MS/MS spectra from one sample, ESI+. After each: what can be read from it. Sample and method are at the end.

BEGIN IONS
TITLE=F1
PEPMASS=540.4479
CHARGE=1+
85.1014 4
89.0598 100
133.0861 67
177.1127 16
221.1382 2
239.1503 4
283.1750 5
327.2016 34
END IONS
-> Fragment formulas: 327.2016 C14H31O8+, 283.1750 C12H27O7+. Tentatively CCCCCCCCCCCCCCOCCOCCOCCOCCOCCOCCOCCO or a related isomer (C28H58O8, [M+NH4]+). Likely class: Organooxygen compounds. Retention time: 5.7 min.
Chance of each structure for C28H58O8 [M+NH4]+: 0.61 CCCCCCCCCCCCCCOCCOCCOCCOCCOCCOCCOCCO; 0.39 other

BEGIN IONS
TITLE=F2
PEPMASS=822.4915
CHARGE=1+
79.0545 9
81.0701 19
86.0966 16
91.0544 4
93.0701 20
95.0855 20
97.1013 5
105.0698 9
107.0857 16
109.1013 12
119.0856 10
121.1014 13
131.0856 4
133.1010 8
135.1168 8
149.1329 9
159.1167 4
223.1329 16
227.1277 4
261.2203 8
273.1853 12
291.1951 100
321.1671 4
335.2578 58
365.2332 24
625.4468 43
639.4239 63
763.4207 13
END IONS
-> Precursor loses C3H9N to 763.4207. Small ions: 95.0855 C7H11+, 93.0701 C7H9+, 81.0701 C6H9+. No formula scored well. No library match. Retention time: 5.7 min.

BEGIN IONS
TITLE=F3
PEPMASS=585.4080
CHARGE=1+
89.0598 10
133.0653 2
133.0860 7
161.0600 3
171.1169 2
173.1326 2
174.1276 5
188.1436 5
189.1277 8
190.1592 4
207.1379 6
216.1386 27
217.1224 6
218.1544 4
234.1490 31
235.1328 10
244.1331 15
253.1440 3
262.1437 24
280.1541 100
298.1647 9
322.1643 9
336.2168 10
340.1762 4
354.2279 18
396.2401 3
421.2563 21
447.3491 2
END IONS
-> Small ions: 174.1276 C12H16N+, 133.0860 C6H13O3+, 89.0598 C4H9O2+. No formula scored well. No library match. Retention time: 5.7 min.

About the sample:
Organism: Zea mays, Bacillus subtilis
Acquired on: Q-Exactive
Preparation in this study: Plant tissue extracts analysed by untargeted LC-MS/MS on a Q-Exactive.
Material: sprout
Time: time point T4
Data set: Corn Time Laps II
